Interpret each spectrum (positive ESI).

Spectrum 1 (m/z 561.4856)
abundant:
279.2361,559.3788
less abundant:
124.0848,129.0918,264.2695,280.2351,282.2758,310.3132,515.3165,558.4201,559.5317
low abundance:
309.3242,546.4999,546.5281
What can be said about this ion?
Tentative composition C36H65O4+. This scan alone may not settle the call. Some main peaks are unassigned, so the spectrum may be mixed. Retention time: 9.9 min.

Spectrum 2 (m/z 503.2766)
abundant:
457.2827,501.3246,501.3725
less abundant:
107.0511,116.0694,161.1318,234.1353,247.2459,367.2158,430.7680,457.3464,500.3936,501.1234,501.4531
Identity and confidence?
By mass alone: 161.1318 C12H17+, 116.0694 C5H10NO2+. Formula: undetermined. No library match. Retention time: 10.1 min.

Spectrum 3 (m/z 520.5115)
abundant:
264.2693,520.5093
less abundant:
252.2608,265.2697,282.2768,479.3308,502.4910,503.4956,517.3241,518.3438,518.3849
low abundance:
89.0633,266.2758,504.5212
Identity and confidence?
Tentative composition C34H66NO2+. Retention time: 9.9 min.

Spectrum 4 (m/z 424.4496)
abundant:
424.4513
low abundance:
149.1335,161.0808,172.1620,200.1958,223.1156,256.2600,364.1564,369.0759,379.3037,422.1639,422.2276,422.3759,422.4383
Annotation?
Tentative composition C28H58NO+. This scan alone may not settle the call. Retention time: 10.0 min.

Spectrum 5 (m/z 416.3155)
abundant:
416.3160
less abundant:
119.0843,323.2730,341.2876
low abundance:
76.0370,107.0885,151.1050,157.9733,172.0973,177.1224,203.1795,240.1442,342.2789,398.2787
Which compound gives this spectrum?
Fragments: 323.2730 C24H35+, 172.0973 C8H14NO3+, 119.0843 C9H11+. The ion is C26H42NO3+. Retention time: 10.4 min.

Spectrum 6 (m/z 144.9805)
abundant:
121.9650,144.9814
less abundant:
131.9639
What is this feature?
Likely inorganic or metal-containing ion. Retention time: 10.2 min.

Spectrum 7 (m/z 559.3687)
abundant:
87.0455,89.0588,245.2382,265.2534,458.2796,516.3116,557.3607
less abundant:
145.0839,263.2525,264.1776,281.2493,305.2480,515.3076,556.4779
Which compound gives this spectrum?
By mass alone: 89.0588 C4H9O2+. Formula: undetermined. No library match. Retention time: 10.4 min.

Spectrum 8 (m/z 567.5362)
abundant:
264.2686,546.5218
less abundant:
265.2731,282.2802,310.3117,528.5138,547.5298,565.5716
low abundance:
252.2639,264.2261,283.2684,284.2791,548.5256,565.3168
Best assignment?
Tentative composition C36H71O4+. This scan alone may not settle the call. Some main peaks are unassigned, so the spectrum may be mixed. Retention time: 10.1 min.

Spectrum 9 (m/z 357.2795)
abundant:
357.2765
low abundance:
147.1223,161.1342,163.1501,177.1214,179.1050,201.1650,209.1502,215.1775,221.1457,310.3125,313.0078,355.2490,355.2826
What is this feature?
The ion is C24H37O2+. This scan alone may not settle the call. Retention time: 10.3 min.

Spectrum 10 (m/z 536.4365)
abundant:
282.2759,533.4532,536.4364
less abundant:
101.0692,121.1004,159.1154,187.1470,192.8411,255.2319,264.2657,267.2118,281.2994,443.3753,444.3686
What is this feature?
By mass alone: 159.1154 C12H15+, 121.1004 C9H13+. Formula: undetermined. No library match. Retention time: 10.3 min.

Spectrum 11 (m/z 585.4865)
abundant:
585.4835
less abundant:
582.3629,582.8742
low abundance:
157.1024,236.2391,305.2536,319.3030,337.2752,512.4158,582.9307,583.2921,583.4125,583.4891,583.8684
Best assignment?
Tentative composition C38H65O4+. This scan alone may not settle the call. Retention time: 10.4 min.

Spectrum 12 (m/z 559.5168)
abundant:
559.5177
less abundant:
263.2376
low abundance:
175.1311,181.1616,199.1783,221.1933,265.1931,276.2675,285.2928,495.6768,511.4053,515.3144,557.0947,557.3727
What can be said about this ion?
Tentative composition C34H68N2NaO2+. Another ion of the same compound would help confirm this. Retention time: 10.5 min.

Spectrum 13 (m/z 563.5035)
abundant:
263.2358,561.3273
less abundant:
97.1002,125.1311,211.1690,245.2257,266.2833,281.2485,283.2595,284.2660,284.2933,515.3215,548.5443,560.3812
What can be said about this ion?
Fragment formulas: 263.2358 C18H31O+, 245.2257 C18H29+. Tentative composition C36H67O4+. Some main peaks are unassigned, so the spectrum may be mixed. Retention time: 10.4 min.

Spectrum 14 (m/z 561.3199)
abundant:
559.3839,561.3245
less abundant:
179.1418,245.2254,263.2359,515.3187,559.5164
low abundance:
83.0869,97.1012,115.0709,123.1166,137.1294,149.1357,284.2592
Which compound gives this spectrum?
By mass alone: 123.1166 C9H15+, 97.1012 C7H13+. Formula: undetermined. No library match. Retention time: 10.4 min.

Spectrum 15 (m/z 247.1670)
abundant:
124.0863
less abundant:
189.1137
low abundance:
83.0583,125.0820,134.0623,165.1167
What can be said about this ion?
Main product ions: 189.1137 C10H13N4+, 125.0820 C5H9N4+, 124.0863 C6H10N3+. Tentative composition C12H19N6+. Retention time: 10.0 min.

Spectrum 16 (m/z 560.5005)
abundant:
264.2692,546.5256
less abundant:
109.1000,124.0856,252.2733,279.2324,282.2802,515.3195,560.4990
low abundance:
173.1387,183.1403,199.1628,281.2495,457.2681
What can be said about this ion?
Tentatively the lipid Cer 36:4;O2 (C36H65NO3, [M+H]+). This scan alone may not settle the call. Retention time: 10.0 min.

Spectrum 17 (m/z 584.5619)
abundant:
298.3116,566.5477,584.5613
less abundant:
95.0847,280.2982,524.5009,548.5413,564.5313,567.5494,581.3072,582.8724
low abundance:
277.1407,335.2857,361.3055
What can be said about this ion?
Losses from the precursor: H2O to 566.5477, 2 H2O to 548.5413. Main product ions: 566.5477 C36H72NO3+, 280.2982 C19H38N+, 95.0847 C7H11+. The ion is C36H74NO4+. Retention time: 9.9 min.

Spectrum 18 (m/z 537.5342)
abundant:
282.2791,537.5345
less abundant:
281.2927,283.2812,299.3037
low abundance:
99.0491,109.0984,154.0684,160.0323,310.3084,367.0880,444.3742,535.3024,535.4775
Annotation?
Likely formula C34H68N2O2 ([M+H]+, ion C34H69N2O2+). This scan alone may not settle the call. Retention time: 10.5 min.
Ranked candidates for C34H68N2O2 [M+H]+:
- N-[2-(hexadecanoylamino)ethyl]hexadecanamide, CCCCCCCCCCCCCCCC(=O)NCCNC(=O)CCCCCCCCCCCCCCC 0.45
- something else 0.55

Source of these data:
Sample origin: Homo sapiens
Acquired on: maXis impact HD
Study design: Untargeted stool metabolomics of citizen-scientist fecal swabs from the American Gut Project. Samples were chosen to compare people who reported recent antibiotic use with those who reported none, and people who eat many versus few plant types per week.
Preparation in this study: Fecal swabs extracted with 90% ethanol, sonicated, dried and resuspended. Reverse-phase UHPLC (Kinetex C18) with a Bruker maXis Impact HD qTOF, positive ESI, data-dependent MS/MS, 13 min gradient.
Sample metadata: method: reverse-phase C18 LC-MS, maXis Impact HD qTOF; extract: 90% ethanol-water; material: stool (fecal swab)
Title: American Gut Phase 1 - Metabolomics
